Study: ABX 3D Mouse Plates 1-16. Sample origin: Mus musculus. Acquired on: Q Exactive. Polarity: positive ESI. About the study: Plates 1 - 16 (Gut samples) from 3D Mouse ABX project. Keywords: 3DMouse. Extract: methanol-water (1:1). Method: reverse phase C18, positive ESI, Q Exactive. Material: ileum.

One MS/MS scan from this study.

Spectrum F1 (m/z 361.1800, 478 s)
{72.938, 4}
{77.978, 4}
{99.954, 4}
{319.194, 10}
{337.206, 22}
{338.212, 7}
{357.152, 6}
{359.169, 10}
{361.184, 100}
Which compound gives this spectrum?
Likely iron adduct ion: FeC18H31N3O+. This scan alone may not settle the call.
